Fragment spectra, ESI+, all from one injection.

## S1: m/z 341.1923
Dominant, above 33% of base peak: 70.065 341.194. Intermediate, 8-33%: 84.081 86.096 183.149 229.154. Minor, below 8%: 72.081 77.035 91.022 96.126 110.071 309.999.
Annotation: Fragments with one fitting formula: 110.071 C5H8N3+, 86.096 C5H12N+, 84.081 C5H10N+, 72.081 C4H10N+, 70.065 C4H8N+. Often a marker: 86.096 (leucine or isoleucine immonium), 70.065 (proline immonium); isomers are possible. Formula candidates: C14H25N6O4+ 0.28. RT = 2.8 min

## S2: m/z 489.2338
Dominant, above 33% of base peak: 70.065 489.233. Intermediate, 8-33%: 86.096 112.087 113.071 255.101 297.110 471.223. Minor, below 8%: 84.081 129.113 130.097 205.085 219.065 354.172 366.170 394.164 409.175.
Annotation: Mass differences fit H2O to 471.223. Fragments with one fitting formula: 129.113 C5H13N4+, 113.071 C5H9N2O+, 112.087 C5H10N3+, 86.096 C5H12N+, 84.081 C5H10N+, 70.065 C4H8N+. Often a marker: 70.065 (proline immonium); isomers are possible. Formula candidates: C24H33N4O7+ 0.48. RT = 2.8 min

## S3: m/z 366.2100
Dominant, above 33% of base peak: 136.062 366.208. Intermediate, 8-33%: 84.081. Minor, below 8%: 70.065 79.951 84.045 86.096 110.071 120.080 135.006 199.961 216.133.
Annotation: Fragments with one fitting formula: 136.062 C5H6N5+, 110.071 C5H8N3+, 86.096 C5H12N+, 84.081 C5H10N+, 70.065 C4H8N+. Often a marker: 136.062 (protonated adenine), 84.081 (lysine or pipecolate immonium); isomers are possible. RT = 2.7 min

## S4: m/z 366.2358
Dominant, above 33% of base peak: 253.152 [C11H22N2NaO3+] 366.236 [C17H33N3NaO4+ (precursor)]. Intermediate, 8-33%: 110.071 [C5H8N3+] 154.084 [C6H13NNaO2+]. Minor, below 8%: 70.065 [C4H8N+] 72.081 [C4H10N+] 84.081 [C5H10N+] 86.096 [C5H12N+] 120.012 129.102 [C6H13N2O+] 134.026 134.171 140.068 [C5H11NNaO2+] 156.077 [C6H10N3O2+] 267.167 [C12H24N2NaO3+].
Annotation: Best ion formula, uncertain: C17H33N3NaO4+. Estimated probability 0.66. RT = 2.8 min

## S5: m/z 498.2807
Dominant, above 33% of base peak: 498.280 [C24H40N3O8+ (precursor)]. Intermediate, 8-33%: 70.065 [C4H8N+] 86.096 [C5H12N+] 110.071 [C5H8N3+] 156.076 [C6H10N3O2+] 452.277. Minor, below 8%: 76.930 84.081 [C5H10N+] 405.159.
Annotation: Best ion formula, uncertain: C24H40N3O8+. Likely class: Carboxylic acids and derivatives. This scan alone may not settle the call. Estimated probability 0.75. RT = 2.8 min

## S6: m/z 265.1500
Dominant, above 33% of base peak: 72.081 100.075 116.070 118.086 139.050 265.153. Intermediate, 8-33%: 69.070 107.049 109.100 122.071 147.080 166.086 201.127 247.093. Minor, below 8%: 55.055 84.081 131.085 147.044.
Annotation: Fragments with one fitting formula: 118.086 C5H12NO2+, 116.070 C5H10NO2+, 109.100 C8H13+, 100.075 C5H10NO+, 84.081 C5H10N+, 72.081 C4H10N+, 55.055 C4H7+. RT = 2.8 min

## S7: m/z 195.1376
Dominant, above 33% of base peak: 135.044 135.116 [C10H15+]. Intermediate, 8-33%: 58.065 67.054 [C5H7+] 79.054 [C6H7+] 81.070 [C6H9+] 93.070 [C7H9+] 107.049 [C7H7O+] 107.085 [C8H11+] 113.963 131.086 [C10H11+] 133.101 [C10H13+] 134.104 135.080 [C9H11O+] 136.047 149.096 [C10H13O+] 177.127 [C12H17O+] 195.136 [C12H19O2+ (precursor)].
Annotation: Likely formula C12H18O2 ([M+H]+, ion C12H19O2+). Estimated probability 0.76. RT = 2.7 min.
Structure candidates, most likely first: C=C(C)C1CC=C(C)C(OC(C)=O)C1 as [M+H]+ (34%); cucurbic acid, CCC=CCC1C(O)CCC1CC(=O)O as [M+H-H2O]+ (4%); other (62%)

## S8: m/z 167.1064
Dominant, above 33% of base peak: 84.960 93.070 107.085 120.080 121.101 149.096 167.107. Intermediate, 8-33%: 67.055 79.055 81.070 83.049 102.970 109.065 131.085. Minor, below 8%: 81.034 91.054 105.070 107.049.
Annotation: Mass differences fit H2O to 149.096, 2 H2O to 131.085, CH2O2 to 121.101, C2H4O2 to 107.085. Fragments with one fitting formula: 149.096 C10H13O+, 121.101 C9H13+, 120.080 C8H10N+, 109.065 C7H9O+, 107.085 C8H11+, 107.049 C7H7O+, 105.070 C8H9+, 93.070 C7H9+, 91.054 C7H7+, 83.049 C5H7O+, 81.070 C6H9+, 81.034 C5H5O+, 79.055 C6H7+, 67.055 C5H7+. Often a marker: 120.080 (phenylalanine immonium); isomers are possible. RT = 2.7 min

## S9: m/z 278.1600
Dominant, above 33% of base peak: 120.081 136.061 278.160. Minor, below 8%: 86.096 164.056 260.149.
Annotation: Formula candidates: C13H20N5O2+ 0.76. The first would be C13H19N5O2 as [M+H]+. If C13H20N5O2+: fragments: 136.061 C5H6N5+, 120.081 C8H10N+, 86.096 C5H12N+. RT = 2.7 min

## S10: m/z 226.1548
Dominant, above 33% of base peak: 84.056 [C3H6N3+] 226.155 [C11H20N3O2+ (precursor)]. Intermediate, 8-33%: 86.096 [C5H12N+]. Minor, below 8%: 208.144 [C11H18N3O+].
Annotation: Likely formula C11H19N3O2 ([M+H]+, ion C11H20N3O2+). This scan alone may not settle the call. Estimated probability 0.76. RT = 2.8 min.
Structure candidates for C11H19N3O2 [M+H]+, most likely first: CC(C)=CCCC(C(=O)O)C1CNC(N)=N1 (13%); CC1CCCC(C2CNC(N)=N2)C(=O)OC1 (3%); other (84%)

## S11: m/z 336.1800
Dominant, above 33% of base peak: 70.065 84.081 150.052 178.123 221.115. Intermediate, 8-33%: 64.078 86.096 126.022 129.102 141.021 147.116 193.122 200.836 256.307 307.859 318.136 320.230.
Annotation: Fragments with one fitting formula: 129.102 C6H13N2O+, 86.096 C5H12N+, 84.081 C5H10N+, 70.065 C4H8N+. Often a marker: 86.096 (leucine or isoleucine immonium), 84.081 (lysine or pipecolate immonium), 70.065 (proline immonium); isomers are possible. RT = 2.7 min

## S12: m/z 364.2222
Dominant, above 33% of base peak: 72.081 [C4H10N+] 171.149 [C9H19N2O+] 267.131. Intermediate, 8-33%: 70.065 [C4H8N+] 84.081 [C5H10N+] 86.096 [C5H12N+] 122.027 154.047 199.144 [C10H19N2O2+] 202.017 229.090 282.116 328.119. Minor, below 8%: 120.081 [C8H10N+] 136.062 221.126 225.111 [C12H17O4+] 251.137.
Annotation: Tentatively Val-Val-Phe, CC(C)C(N)C(=O)NC(C(=O)NC(Cc1ccccc1)C(=O)O)C(C)C or a related isomer (C19H29N3O4, [M+H]+). Likely class: Polypeptides. Estimated probability 0.62. RT = 2.8 min.
Structure candidates for C19H29N3O4 [M+H]+, most likely first: Val-Val-Phe, CC(C)C(N)C(=O)NC(C(=O)NC(Cc1ccccc1)C(=O)O)C(C)C (62%); other (38%)

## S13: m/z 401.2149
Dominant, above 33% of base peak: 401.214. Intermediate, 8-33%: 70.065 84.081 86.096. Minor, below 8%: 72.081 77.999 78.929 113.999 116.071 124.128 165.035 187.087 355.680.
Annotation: Fragments with one fitting formula: 116.071 C5H10NO2+, 86.096 C5H12N+, 84.081 C5H10N+, 72.081 C4H10N+, 70.065 C4H8N+. Often a marker: 86.096 (leucine or isoleucine immonium), 84.081 (lysine or pipecolate immonium), 70.065 (proline immonium); isomers are possible. RT = 2.8 min

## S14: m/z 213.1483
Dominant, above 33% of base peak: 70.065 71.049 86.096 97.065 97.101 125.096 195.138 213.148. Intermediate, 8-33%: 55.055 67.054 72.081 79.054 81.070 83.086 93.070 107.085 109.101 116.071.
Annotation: Mass differences fit H2O to 195.138. Fragments with one fitting formula: 125.096 C8H13O+, 109.101 C8H13+, 107.085 C8H11+, 97.101 C7H13+, 97.065 C6H9O+, 93.070 C7H9+, 83.086 C6H11+, 81.070 C6H9+, 79.054 C6H7+, 71.049 C4H7O+, 67.054 C5H7+, 55.055 C4H7+. RT = 2.8 min

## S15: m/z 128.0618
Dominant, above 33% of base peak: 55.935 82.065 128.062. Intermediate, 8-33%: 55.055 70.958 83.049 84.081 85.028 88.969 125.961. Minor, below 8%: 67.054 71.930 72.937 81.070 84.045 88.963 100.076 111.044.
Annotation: Reads as inorganic or metal-containing ion. This scan alone may not settle the call. Estimated probability 0.78. RT = 2.7 min

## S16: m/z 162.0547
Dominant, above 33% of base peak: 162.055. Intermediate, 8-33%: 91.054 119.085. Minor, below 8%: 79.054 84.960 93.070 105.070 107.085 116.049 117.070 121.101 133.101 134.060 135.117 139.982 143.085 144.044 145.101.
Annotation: Likely formula C9H7NO2 ([M+H]+, ion C9H8NO2+). RT = 2.8 min

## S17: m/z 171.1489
Dominant, above 33% of base peak: 72.045 [C3H6NO+] 86.096 [C5H12N+] 89.071 [C3H9N2O+] 148.977 171.149 [C9H19N2O+ (precursor)]. Intermediate, 8-33%: 72.081 [C4H10N+] 83.086 [C6H11+] 89.940 125.961 130.967 143.085 148.019. Minor, below 8%: 55.055 [C4H7+] 64.039 78.997 107.951 156.093 164.998.
Annotation: [M+H]+ of C9H18N2O; best candidate, uncertain: 3-Cyclohexyl-1,1-dimethylurea, CN(C)C(=O)NC1CCCCC1. Estimated probability 0.58. RT = 2.8 min.
Structure candidates for C9H18N2O [M+H]+, most likely first: 3-Cyclohexyl-1,1-dimethylurea, CN(C)C(=O)NC1CCCCC1 (58%); other (42%)

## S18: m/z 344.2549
Dominant, above 33% of base peak: 72.081 [C4H10N+] 86.096 [C5H12N+] 185.165 [C10H21N2O+]. Intermediate, 8-33%: 70.065 [C4H8N+] 199.180 [C11H23N2O+] 213.160 [C11H21N2O2+]. Minor, below 8%: 84.081 204.065 245.185 275.051.
Annotation: Tentatively Val-Leu-Ile, CCC(C)C(NC(=O)C(CC(C)C)NC(=O)C(N)C(C)C)C(=O)O or a related isomer (C17H33N3O4, [M+H]+). Estimated probability 0.52. RT = 2.8 min.
Structure candidates for C17H33N3O4 [M+H]+, most likely first: Val-Ile-Ile, CCC(C)C(NC(=O)C(NC(=O)C(N)C(C)C)C(C)CC)C(=O)O (6%); Val-Ile-Leu, CCC(C)C(NC(=O)C(N)C(C)C)C(=O)NC(CC(C)C)C(=O)O (4%); Val-Leu-Ile, CCC(C)C(NC(=O)C(CC(C)C)NC(=O)C(N)C(C)C)C(=O)O (3%); other (87%)

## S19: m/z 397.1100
Dominant, above 33% of base peak: 84.081 [C5H10N+]. Intermediate, 8-33%: 70.065 [C4H8N+] 110.071 [C5H8N3+] 130.086 [C6H12NO2+] 315.135 317.148 334.075. Minor, below 8%: 72.081 [C4H10N+] 77.888 86.097 [C5H12N+] 120.081 [C8H10N+] 128.071 [C6H10NO2+] 137.827 211.104 223.152.
Annotation: Best ion formula, uncertain: C17H18N4NaO6+. This ion alone may not settle the call. Estimated probability 0.62. RT = 2.7 min

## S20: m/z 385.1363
Dominant, above 33% of base peak: 70.065 [C4H8N+] 86.096 [C5H12N+] 245.066 [C11H12NNaO4+•] 353.111 [C17H18N2NaO5+]. Intermediate, 8-33%: 84.081 [C5H10N+] 110.072 116.070 [C5H10NO2+] 127.004 133.943 140.069 141.024 224.844 253.151.
Annotation: Best ion formula, uncertain: C18H22N2NaO6+. This ion alone may not settle the call. Estimated probability 0.55. RT = 2.7 min

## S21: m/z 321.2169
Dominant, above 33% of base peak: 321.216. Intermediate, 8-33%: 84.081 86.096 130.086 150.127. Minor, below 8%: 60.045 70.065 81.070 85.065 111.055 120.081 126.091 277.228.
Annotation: Formula candidates: C18H29N2O3+ 0.84. The first would be C18H28N2O3 as [M+H]+. If C18H29N2O3+: peaks explained: 277.228 C17H29N2O+, 150.127 C10H16N+, 130.086 C6H12NO2+, 126.091 C7H12NO+, 120.081 C8H10N+, 111.055 C5H7N2O+, 86.096 C5H12N+, 85.065 C5H9O+, 84.081 C5H10N+, 81.070 C6H9+, 70.065 C4H8N+, 60.045 C2H6NO+. RT = 2.7 min

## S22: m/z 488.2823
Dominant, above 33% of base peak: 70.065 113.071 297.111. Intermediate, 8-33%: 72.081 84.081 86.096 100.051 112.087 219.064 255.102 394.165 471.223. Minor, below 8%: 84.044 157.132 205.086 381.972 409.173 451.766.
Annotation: Fragments with one fitting formula: 113.071 C5H9N2O+, 112.087 C5H10N3+, 86.096 C5H12N+, 84.081 C5H10N+, 84.044 C4H6NO+, 72.081 C4H10N+, 70.065 C4H8N+. Often a marker: 86.096 (leucine or isoleucine immonium), 84.081 (lysine or pipecolate immonium), 70.065 (proline immonium); isomers are possible. RT = 2.8 min

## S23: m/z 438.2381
Dominant, above 33% of base peak: 438.238 [C25H32N3O4+ (precursor)]. Intermediate, 8-33%: 72.081 [C4H10N+] 84.081 [C5H10N+] 86.096 [C5H12N+] 155.117 [C8H15N2O+] 421.213 [C25H29N2O4+]. Minor, below 8%: 59.918 70.065 [C4H8N+] 74.048 129.102 [C6H13N2O+] 172.145 251.069 [C16H11O3+] 293.080 [C18H13O4+] 309.799 350.136 367.383.
Annotation: Tentatively Lunarine, O=C1CCC23C=CC(=O)NCCCCNCCCNC(=O)C=Cc4ccc(c2c4)OC3C1 or a related isomer (C25H31N3O4, [M+H]+). Estimated probability 0.67. RT = 2.8 min.
Structure candidates for C25H31N3O4 [M+H]+, most likely first: Lunarine, O=C1CCC23C=CC(=O)NCCCCNCCCNC(=O)C=Cc4ccc(c2c4)OC3C1 (36%); O=C1CCC23C=CC(=O)NCCCNCCCCNC(=O)C=Cc4ccc(c2c4)OC3C1 (11%); other (53%)

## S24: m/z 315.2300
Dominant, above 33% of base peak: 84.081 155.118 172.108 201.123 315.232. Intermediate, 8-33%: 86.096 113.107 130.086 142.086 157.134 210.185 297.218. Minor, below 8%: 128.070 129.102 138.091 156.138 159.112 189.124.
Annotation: Fragments with one fitting formula: 113.107 C6H13N2+, 86.096 C5H12N+, 84.081 C5H10N+. Often a marker: 86.096 (leucine or isoleucine immonium), 84.081 (lysine or pipecolate immonium); isomers are possible. RT = 2.8 min

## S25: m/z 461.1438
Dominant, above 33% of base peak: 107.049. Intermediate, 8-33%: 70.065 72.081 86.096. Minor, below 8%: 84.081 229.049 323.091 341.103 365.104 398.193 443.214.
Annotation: Fragments with one fitting formula: 107.049 C7H7O+, 86.096 C5H12N+, 72.081 C4H10N+, 70.065 C4H8N+. Formula candidates: C24H21N4O6+ 0.28. RT = 2.8 min

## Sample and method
Sample origin: Mus musculus
Mass spectrometer: Q Exactive
Study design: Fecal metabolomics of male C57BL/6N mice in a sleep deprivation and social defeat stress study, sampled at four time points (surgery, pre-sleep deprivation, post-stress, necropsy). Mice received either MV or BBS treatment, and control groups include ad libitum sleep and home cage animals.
This injection: sleep: ad libitum; extract: methanol-water (1:1); treatment: BBS (control); method: C18 reverse phase, positive mode, Q Exactive; latitude and longitude as deposited: 42.06 N, 87.67 W; material: stool; time: necropsy; strain: C57BL/6N
Study: ONR Primary - Stool
Tags: sleep, GNPS, ONR, Stool, Metabolomics
